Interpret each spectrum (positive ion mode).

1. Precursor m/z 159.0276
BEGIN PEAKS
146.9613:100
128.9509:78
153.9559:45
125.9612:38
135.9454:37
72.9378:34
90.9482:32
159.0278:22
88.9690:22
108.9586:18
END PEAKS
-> Likely inorganic or metal-containing ion. Estimated probability 0.80. Elutes at 2.0 min.

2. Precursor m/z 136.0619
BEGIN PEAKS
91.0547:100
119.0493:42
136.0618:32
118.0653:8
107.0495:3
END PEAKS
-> Composition C5H6N5+; not identified further. Some main peaks are unassigned, so the spectrum may be mixed. Elutes at 2.1 min.

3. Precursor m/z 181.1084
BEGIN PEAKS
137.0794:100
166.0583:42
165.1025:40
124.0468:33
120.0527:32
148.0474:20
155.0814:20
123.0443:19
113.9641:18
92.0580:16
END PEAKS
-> Composition C8H13N4O+; not identified further. This scan alone may not settle the call. Some main peaks are unassigned, so the spectrum may be mixed. Elutes at 2.3 min.

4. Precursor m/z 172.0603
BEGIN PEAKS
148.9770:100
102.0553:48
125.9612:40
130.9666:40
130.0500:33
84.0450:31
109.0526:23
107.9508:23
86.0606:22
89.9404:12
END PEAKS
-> Best ion formula, uncertain: C7H10NO4+. Some main peaks are unassigned, so the spectrum may be mixed. Elutes at 2.3 min.

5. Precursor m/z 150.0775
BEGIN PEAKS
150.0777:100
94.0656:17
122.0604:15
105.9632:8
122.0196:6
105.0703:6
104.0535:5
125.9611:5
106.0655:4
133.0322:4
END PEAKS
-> Best ion formula, uncertain: C6H8N5+. The call may need more than this one scan. Elutes at 2.3 min.

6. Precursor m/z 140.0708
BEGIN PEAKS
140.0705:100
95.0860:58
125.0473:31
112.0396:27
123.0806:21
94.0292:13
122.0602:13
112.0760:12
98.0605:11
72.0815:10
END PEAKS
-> Composition C7H10NO2+; not identified further. Estimated probability 0.99. Elutes at 2.4 min.

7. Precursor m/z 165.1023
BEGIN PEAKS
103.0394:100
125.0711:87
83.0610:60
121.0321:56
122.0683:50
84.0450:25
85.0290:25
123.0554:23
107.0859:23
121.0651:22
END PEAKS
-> Composition C9H13N2O+; not identified further. This scan alone may not settle the call. Elutes at 2.4 min.

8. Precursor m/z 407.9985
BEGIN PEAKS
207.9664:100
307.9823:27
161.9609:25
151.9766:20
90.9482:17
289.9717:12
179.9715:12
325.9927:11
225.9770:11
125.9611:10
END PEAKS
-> Likely inorganic or metal-containing ion. Estimated probability 0.80. Elutes at 2.4 min.

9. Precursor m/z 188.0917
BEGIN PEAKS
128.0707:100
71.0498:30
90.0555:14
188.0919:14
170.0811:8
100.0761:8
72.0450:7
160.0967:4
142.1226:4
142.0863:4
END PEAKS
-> Ion C8H14NO4+, likely [M+H]+ of C8H13NO4; structure open. Estimated probability 0.75. Elutes at 2.4 min.

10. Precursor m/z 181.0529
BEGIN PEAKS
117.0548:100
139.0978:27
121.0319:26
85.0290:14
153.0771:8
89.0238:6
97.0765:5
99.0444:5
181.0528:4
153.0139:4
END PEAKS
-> Best ion formula, uncertain: C6H13O4S+. Estimated probability 0.65. Elutes at 2.5 min.
Possible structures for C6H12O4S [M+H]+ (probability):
  11% C[S+]([O-])CCC(O)CC(=O)O (in silico)
  6% methyl 2-hydroxy-4-methylsulfinylbutanoate, COC(=O)C(O)CCS(C)=O
  83% other

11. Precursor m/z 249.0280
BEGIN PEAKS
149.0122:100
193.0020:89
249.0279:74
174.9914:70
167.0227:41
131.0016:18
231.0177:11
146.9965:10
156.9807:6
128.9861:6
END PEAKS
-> Likely metal adduct ion. Estimated probability 0.68. Elutes at 2.5 min.

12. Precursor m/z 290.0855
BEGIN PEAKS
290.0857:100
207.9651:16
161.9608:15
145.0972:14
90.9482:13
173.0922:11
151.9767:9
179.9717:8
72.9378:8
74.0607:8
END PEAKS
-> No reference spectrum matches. No formula scored well. Elutes at 2.5 min.

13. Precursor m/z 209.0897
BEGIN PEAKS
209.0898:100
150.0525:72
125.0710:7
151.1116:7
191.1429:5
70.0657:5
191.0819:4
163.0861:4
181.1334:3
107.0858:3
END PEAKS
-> Ion C8H14N2NaO3+, likely [M+Na]+ of C8H14N2O3; structure open. Estimated probability 0.84. Elutes at 2.5 min.
Possible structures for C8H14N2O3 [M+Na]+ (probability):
  45% 1-(3-amino-3-oxopropyl)pyrrolidine-2-carboxylic acid, NC(=O)CCN1CCCC1C(=O)O
  5% 4-[(4-amino-4-oxobutan-2-yl)amino]but-2-enoic acid, CC(CC(N)=O)NCC=CC(=O)O
  50% other

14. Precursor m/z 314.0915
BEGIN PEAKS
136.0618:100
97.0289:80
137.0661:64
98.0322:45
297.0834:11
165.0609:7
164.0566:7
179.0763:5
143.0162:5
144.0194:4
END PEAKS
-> [M+H]+ of C11H15N5O4S; probably 5'-Deoxy-5'-(methylsulfinyl)adenosine, C[S+]([O-])CC1OC(n2cnc3c(N)ncnc32)C(O)C1O or a near isomer. Likely class: 5'-deoxyribonucleosides. Estimated probability 0.72. Elutes at 2.5 min.
Possible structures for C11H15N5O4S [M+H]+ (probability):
  36% 5'-Deoxy-5'-(methylsulfinyl)adenosine, C[S+]([O-])CC1OC(n2cnc3c(N)ncnc32)C(O)C1O
  64% other

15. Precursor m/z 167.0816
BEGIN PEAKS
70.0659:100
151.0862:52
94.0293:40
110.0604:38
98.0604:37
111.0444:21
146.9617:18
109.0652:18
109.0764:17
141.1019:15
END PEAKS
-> Composition C8H11N2O2+; not identified further. This scan alone may not settle the call. Estimated probability 0.96. Elutes at 2.6 min.

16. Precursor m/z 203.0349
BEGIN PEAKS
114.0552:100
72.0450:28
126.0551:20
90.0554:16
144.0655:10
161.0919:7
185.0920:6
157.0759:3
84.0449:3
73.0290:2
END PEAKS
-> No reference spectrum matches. No formula scored well. Small ions: 126.0551 C6H8NO2+, 114.0552 C5H8NO2+, 72.0450 C3H6NO+. Elutes at 2.6 min.

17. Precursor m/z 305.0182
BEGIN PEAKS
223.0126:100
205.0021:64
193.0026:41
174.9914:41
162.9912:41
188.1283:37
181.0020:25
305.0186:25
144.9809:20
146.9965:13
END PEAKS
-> Likely metal adduct ion. Estimated probability 0.56. Elutes at 2.7 min.

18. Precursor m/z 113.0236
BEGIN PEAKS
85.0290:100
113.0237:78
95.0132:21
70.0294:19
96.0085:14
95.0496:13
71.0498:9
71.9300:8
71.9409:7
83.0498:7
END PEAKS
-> Best ion formula, uncertain: C5H5O3+. Estimated probability 0.53. Elutes at 2.7 min.

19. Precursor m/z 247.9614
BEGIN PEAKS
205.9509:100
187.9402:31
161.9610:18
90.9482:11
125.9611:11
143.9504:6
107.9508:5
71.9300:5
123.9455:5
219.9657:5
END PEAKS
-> Likely inorganic or metal-containing ion. Estimated probability 0.80. Elutes at 2.7 min.

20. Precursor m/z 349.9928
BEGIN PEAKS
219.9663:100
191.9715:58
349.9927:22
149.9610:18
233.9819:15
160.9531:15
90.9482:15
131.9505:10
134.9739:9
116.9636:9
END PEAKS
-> Likely inorganic or metal-containing ion. Estimated probability 0.80. Elutes at 2.7 min.

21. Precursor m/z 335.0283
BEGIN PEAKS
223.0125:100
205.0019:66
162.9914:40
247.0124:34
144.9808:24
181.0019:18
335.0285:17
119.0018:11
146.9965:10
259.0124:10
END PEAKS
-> Likely metal adduct ion. Estimated probability 0.90. Elutes at 2.7 min.

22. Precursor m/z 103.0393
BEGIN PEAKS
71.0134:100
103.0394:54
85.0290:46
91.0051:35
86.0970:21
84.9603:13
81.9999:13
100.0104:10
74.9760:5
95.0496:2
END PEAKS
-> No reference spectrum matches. No formula scored well. Neutral losses: H2O to 85.0290, CH4O to 71.0134. Small ions: 85.0290 C4H5O2+. Elutes at 2.8 min.

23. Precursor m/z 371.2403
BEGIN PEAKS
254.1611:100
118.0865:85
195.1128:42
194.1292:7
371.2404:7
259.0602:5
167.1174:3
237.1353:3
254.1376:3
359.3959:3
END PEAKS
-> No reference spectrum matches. No formula scored well. Small ions: 118.0865 C5H12NO2+. Elutes at 2.8 min.

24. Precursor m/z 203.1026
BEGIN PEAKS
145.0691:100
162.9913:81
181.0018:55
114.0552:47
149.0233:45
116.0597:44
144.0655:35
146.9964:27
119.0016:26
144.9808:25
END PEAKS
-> Composition C8H15N2O4+; not identified further. This scan alone may not settle the call. Some main peaks are unassigned, so the spectrum may be mixed. Elutes at 2.8 min.

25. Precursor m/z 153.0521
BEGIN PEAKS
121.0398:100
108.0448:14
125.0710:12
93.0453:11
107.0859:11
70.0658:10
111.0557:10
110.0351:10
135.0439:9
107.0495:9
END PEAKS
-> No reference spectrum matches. No formula scored well. Small ions: 111.0557 C5H7N2O+, 110.0351 C4H4N3O+, 108.0448 C6H6NO+, 93.0453 C5H5N2+. Elutes at 2.9 min.

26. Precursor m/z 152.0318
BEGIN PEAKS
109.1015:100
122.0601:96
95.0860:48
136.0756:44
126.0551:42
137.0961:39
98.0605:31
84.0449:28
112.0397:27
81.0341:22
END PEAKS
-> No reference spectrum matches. No formula scored well. Small ions: 112.0397 C5H6NO2+, 84.0449 C4H6NO+, 81.0341 C5H5O+. Commonly read as 84.0449 (glutamate or glutamine fragment), though other structures fit. Elutes at 2.9 min.

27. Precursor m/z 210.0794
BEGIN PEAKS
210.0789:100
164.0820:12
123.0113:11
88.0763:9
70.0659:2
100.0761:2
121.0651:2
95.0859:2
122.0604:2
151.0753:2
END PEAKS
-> Best ion formula, uncertain: C7H16NO4S+. Estimated probability 0.86. Elutes at 3.1 min.

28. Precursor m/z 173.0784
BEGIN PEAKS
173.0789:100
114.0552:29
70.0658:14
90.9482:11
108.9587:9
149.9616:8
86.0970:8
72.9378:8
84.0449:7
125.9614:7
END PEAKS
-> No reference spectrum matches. No formula scored well. Small ions: 114.0552 C5H8NO2+. Elutes at 3.1 min.

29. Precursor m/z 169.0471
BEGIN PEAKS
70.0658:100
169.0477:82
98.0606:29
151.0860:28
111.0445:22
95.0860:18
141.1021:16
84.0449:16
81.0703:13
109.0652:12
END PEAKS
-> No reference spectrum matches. No formula scored well. Elutes at 3.2 min.

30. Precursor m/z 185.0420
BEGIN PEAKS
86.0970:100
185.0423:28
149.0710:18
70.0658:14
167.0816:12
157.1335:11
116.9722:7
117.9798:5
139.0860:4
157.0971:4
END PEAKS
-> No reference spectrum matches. No formula scored well. Elutes at 3.2 min.

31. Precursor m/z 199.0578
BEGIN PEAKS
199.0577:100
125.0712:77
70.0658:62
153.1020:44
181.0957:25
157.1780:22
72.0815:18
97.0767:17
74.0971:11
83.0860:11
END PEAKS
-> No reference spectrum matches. No formula scored well. Small ions: 125.0712 C6H9N2O+. Elutes at 3.2 min.

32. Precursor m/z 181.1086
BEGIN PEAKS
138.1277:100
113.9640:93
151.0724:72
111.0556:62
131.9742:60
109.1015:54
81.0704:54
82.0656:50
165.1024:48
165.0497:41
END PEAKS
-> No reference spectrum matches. No formula scored well. Small ions: 111.0556 C5H7N2O+, 109.1015 C8H13+, 82.0656 C5H8N+. Elutes at 3.3 min.

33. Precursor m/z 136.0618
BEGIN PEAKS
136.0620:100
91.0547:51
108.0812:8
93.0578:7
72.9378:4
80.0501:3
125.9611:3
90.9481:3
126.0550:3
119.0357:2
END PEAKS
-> Composition C5H6N5+; not identified further. This scan alone may not settle the call. Elutes at 3.3 min.

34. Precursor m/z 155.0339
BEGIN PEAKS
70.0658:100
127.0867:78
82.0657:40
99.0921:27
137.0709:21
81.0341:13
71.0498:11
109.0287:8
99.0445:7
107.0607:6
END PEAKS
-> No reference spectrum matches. No formula scored well. Neutral losses: C2H2O3 to 81.0341. Small ions: 109.0287 C6H5O2+, 99.0445 C5H7O2+, 81.0341 C5H5O+. Elutes at 3.3 min.

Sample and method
Instrument: Q Exactive
This injection: extract: ethyl acetate; medium: modified YMS agar; run type: medium control
Title: Streptomyces scabiei 87.22 MYMm/YMSm/OBA positive and negative ionization mode
Tags: plant pathogen Streptomyces scabiei
MassIVE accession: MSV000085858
